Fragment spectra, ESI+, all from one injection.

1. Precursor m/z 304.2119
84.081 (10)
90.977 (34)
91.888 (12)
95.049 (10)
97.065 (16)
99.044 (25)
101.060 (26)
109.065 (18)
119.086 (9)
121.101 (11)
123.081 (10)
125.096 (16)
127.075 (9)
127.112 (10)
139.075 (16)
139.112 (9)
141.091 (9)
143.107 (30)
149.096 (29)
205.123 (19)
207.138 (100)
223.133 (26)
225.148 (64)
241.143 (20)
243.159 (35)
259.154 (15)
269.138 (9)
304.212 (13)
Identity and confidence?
C15H30NO5+; most likely C15H26O5 as [M+NH4]+. No structure assigned. RT = 150 s.
Assigned peaks: 304.212: C15H30NO5+ (precursor); 259.154: C13H23O5+ (loss of C2H7N); 243.159: C13H23O4+ (loss of C2H7NO); 241.143: C13H21O4+ (loss of C2H9NO); 225.148: C13H21O3+ (loss of C2H9NO2); 223.133: C13H19O3+ (loss of C2H11NO2); 207.138: C13H19O2+ (loss of C2H11NO3); 205.123: C13H17O2+ (loss of C2H13NO3); 149.096: C10H13O+; 143.107: C8H15O2+; 141.091: C8H13O2+; 139.112: C9H15O+; 139.075: C8H11O2+; 127.112: C8H15O+; 127.075: C7H11O2+; 125.096: C8H13O+; 123.081: C8H11O+; 121.101: C9H13+; 119.086: C9H11+; 109.065: C7H9O+; 101.060: C5H9O2+; 99.044: C5H7O2+; 97.065: C6H9O+; 95.049: C6H7O+

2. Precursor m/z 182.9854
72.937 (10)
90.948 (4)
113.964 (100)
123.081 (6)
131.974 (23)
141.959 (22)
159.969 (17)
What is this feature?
Likely inorganic or metal-containing ion. RT = 131 s

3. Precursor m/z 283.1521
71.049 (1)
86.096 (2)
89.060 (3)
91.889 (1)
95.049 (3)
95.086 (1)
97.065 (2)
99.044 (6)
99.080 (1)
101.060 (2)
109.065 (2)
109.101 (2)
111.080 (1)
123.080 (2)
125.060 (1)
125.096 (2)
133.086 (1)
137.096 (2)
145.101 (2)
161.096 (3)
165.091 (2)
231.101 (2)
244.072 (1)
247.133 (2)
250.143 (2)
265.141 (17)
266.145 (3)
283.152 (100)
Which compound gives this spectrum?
Losses from the precursor: H2O to 265.141. Fragments with one fitting formula: 145.101 C11H13+, 133.086 C6H13O3+, 125.096 C8H13O+, 125.060 C7H9O2+, 123.080 C8H11O+, 111.080 C7H11O+, 109.101 C8H13+, 109.065 C7H9O+, 101.060 C5H9O2+, 99.080 C6H11O+, 99.044 C5H7O2+, 97.065 C6H9O+, 95.086 C7H11+, 95.049 C6H7O+, 89.060 C4H9O2+, 86.096 C5H12N+, 71.049 C4H7O+. Possible markers: 89.060 (polyethylene glycol unit). RT = 153 s

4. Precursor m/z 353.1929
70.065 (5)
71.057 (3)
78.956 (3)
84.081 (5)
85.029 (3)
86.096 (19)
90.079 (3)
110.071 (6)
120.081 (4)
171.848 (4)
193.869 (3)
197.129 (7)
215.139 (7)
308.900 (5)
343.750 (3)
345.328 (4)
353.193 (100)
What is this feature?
Fragments with one fitting formula: 120.081 C8H10N+, 110.071 C5H8N3+, 86.096 C5H12N+, 85.029 C4H5O2+, 84.081 C5H10N+, 70.065 C4H8N+. Possible markers: 120.081 (phenylalanine immonium), 110.071 (histidine immonium), 86.096 (leucine or isoleucine immonium). Candidate ion formulas, none certain: C15H25N6O4+ (score 0.38, explains 58%). RT = 150 s

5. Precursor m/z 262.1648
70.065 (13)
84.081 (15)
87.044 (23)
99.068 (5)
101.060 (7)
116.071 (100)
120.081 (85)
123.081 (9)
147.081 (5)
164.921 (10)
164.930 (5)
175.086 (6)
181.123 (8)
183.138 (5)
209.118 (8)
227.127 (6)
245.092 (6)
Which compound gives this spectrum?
Ion formula probably C12H24NO5+. RT = 127 s.
Assigned peaks: 227.127: C12H19O4+ (loss of H2O + NH3); 209.118: C12H17O3+ (loss of 2 H2O + NH3); 183.138: C11H19O2+ (loss of CH5NO3); 181.123: C11H17O2+ (loss of CH7NO3); 147.081: C10H11O+; 123.081: C8H11O+; 101.060: C5H9O2+; 87.044: C4H7O2+

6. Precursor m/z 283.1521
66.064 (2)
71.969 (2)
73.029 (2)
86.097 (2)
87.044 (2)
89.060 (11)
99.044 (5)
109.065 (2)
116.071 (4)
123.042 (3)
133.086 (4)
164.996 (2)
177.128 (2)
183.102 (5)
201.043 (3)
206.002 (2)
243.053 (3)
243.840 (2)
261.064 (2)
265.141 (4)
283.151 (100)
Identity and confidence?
Losses from the precursor: H2O to 265.141. Fragments with one fitting formula: 133.086 C6H13O3+, 116.071 C5H10NO2+, 109.065 C7H9O+, 99.044 C5H7O2+, 89.060 C4H9O2+, 87.044 C4H7O2+, 86.097 C5H12N+, 73.029 C3H5O2+. Possible markers: 133.086 (polyethylene glycol unit), 89.060 (polyethylene glycol unit), 86.097 (leucine or isoleucine immonium). RT = 132 s

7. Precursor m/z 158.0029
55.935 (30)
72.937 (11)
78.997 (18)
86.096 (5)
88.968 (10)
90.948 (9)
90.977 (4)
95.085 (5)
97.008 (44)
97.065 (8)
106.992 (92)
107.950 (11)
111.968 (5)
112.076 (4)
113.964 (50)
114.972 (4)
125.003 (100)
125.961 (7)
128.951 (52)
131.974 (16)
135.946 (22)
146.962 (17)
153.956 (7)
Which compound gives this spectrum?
Likely iron adduct ion: FeC5H10O2+. A better scan would help confirm this. RT = 143 s

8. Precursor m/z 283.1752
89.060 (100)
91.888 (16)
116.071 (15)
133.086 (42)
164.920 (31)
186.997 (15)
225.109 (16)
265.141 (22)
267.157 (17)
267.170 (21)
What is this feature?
[M+H]+ of C12H26O7; best candidate, uncertain: Hexaethylene glycol, OCCOCCOCCOCCOCCOCCO. RT = 121 s

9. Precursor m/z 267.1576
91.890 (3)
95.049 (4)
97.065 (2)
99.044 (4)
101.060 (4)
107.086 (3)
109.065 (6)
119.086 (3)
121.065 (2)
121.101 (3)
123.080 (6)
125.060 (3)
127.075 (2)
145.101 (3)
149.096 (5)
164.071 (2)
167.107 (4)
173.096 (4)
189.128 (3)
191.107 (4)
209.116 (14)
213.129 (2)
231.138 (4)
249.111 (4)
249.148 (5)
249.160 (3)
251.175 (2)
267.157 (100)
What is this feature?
Losses from the precursor: H2O to 249.148. Fragments with one fitting formula: 167.107 C10H15O2+, 149.096 C10H13O+, 145.101 C11H13+, 127.075 C7H11O2+, 125.060 C7H9O2+, 123.080 C8H11O+, 121.101 C9H13+, 121.065 C8H9O+, 119.086 C9H11+, 109.065 C7H9O+, 107.086 C8H11+, 101.060 C5H9O2+, 99.044 C5H7O2+, 97.065 C6H9O+, 95.049 C6H7O+. RT = 144 s

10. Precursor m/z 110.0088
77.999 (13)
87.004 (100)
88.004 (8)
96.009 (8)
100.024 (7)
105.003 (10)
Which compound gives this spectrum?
Likely magnesium adduct ion: MgC3H4NO2+. RT = 122 s

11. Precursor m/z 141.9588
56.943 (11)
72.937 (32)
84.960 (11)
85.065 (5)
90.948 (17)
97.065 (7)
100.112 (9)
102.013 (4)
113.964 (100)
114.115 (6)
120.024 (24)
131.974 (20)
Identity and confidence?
Likely inorganic or metal-containing ion. RT = 137 s

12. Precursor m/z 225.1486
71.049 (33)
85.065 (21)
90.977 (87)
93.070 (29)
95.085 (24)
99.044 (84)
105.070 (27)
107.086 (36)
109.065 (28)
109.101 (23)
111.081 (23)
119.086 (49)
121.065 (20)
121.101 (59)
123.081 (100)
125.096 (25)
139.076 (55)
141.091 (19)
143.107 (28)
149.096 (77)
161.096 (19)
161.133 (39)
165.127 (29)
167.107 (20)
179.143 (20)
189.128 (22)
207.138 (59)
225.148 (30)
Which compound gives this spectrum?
Losses from the precursor: H2O to 207.138, 2 H2O to 189.128, C2H4O2 to 165.127, CH2O2 + H2O to 161.133. Fragments with one fitting formula: 167.107 C10H15O2+, 165.127 C11H17O+, 161.133 C12H17+, 149.096 C10H13O+, 143.107 C8H15O2+, 141.091 C8H13O2+, 139.076 C8H11O2+, 125.096 C8H13O+, 123.081 C8H11O+, 121.101 C9H13+, 121.065 C8H9O+, 119.086 C9H11+, 111.081 C7H11O+, 109.101 C8H13+, 109.065 C7H9O+, 107.086 C8H11+, 105.070 C8H9+, 99.044 C5H7O2+, 95.085 C7H11+, 93.070 C7H9+, 85.065 C5H9O+, 71.049 C4H7O+. RT = 148 s

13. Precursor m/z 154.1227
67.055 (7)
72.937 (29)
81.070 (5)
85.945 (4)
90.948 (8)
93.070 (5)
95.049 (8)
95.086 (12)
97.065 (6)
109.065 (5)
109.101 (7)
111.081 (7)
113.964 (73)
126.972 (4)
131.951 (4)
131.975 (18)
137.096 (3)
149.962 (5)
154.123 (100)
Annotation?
Likely inorganic or metal-containing ion. RT = 156 s

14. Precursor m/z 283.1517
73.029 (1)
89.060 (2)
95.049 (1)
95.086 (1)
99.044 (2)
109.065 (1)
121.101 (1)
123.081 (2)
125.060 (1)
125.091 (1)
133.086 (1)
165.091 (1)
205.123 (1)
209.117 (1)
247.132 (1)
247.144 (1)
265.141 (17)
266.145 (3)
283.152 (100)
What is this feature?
Ion formula probably C13H24NaO5+. The call may need more than this one scan. RT = 142 s.
Assigned peaks: 283.152: C13H24NaO5+ (precursor); 265.141: C13H22NaO4+ (loss of H2O); 209.117: C12H17O3+ (loss of CH7NaO2); 205.123: C13H17O2+ (loss of H7NaO3); 165.091: C10H13O2+; 133.086: C6H13O3+; 125.060: C7H9O2+; 123.081: C8H11O+; 121.101: C9H13+; 109.065: C7H9O+; 99.044: C5H7O2+; 95.086: C7H11+; 95.049: C6H7O+; 89.060: C4H9O2+; 73.029: C3H5O2+

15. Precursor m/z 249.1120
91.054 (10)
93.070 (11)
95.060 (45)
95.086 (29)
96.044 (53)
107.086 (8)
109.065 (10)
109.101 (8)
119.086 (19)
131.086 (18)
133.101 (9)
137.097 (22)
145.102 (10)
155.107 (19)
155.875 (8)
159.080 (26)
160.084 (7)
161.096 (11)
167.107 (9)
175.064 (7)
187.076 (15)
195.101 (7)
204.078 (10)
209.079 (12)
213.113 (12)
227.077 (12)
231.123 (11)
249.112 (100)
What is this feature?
Ion formula probably C14H17O4+. RT = 147 s.
Ranked candidates for C14H16O4 [M+H]+: Gelastatin B, CC=CC=CC=C1C=C(CCC(=O)O)C(=O)OC1, p=0.05; Creolophin D, C=C1C(O)C2OC23CC2C4OC4(C)C(=O)C2C13C, p=0.04; CC1C(=O)OC2=C3CC(=O)C4OC4C3(C)CCC21, p=0.04; something else, p=0.87
Assigned peaks: 249.112: C14H17O4+ (precursor); 204.078: C12H12O3+•; 195.101: C11H15O3+ (loss of C3H2O); 187.076: C12H11O2+ (loss of C2H6O2); 167.107: C10H15O2+ (loss of C4H2O2); 161.096: C11H13O+ (loss of C3H4O3); 159.080: C11H11O+ (loss of C3H6O3); 145.102: C11H13+; 137.097: C9H13O+; 133.101: C10H13+; 131.086: C10H11+; 119.086: C9H11+; 109.101: C8H13+; 109.065: C7H9O+; 107.086: C8H11+; 95.086: C7H11+; 93.070: C7H9+; 91.054: C7H7+

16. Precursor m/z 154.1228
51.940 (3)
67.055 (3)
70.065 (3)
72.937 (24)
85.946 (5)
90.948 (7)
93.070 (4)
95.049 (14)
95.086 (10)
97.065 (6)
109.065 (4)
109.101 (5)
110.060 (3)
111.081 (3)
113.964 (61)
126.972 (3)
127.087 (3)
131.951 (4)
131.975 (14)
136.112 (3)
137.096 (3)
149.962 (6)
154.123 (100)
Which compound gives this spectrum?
Ion formula probably C9H16NO+. RT = 127 s

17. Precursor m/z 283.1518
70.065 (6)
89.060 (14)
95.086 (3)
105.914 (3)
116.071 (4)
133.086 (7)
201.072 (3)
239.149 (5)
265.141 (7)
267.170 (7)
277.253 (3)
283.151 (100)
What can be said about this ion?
Losses from the precursor: H2O to 265.141. Fragments with one fitting formula: 133.086 C6H13O3+, 116.071 C5H10NO2+, 95.086 C7H11+, 89.060 C4H9O2+, 70.065 C4H8N+. Possible markers: 133.086 (polyethylene glycol unit), 89.060 (polyethylene glycol unit), 70.065 (proline immonium). RT = 121 s

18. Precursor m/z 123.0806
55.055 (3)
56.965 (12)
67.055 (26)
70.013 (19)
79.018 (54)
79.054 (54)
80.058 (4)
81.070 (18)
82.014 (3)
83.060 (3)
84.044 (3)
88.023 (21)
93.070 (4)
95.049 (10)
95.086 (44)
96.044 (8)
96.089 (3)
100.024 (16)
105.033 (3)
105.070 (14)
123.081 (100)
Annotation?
C8H11O+; most likely C8H10O as [M+H]+. No structure assigned. RT = 145 s.
Assigned peaks: 123.081: C8H11O+ (precursor); 105.070: C8H9+ (loss of H2O); 95.086: C7H11+ (loss of CO); 95.049: C6H7O+ (loss of C2H4); 93.070: C7H9+ (loss of CH2O); 81.070: C6H9+ (loss of C2H2O); 79.054: C6H7+ (loss of C2H4O); 79.018: C5H3O+ (loss of C3H8); 67.055: C5H7+ (loss of C3H4O); 55.055: C4H7+ (loss of C4H4O)

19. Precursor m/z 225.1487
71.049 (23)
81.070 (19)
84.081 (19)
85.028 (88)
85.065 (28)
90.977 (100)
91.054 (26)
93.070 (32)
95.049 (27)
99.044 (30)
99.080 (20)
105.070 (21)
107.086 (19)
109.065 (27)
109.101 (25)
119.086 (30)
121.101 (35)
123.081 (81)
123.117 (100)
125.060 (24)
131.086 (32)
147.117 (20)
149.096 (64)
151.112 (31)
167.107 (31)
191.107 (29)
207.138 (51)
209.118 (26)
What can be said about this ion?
Losses from the precursor: H2O to 207.138. Fragments with one fitting formula: 151.112 C10H15O+, 149.096 C10H13O+, 147.117 C11H15+, 125.060 C7H9O2+, 123.117 C9H15+, 123.081 C8H11O+, 121.101 C9H13+, 119.086 C9H11+, 109.101 C8H13+, 109.065 C7H9O+, 107.086 C8H11+, 105.070 C8H9+, 99.080 C6H11O+, 99.044 C5H7O2+, 95.049 C6H7O+, 93.070 C7H9+, 91.054 C7H7+, 85.065 C5H9O+, 85.028 C4H5O2+, 81.070 C6H9+, 71.049 C4H7O+. Possible markers: 91.054 (benzyl or tropylium). RT = 137 s
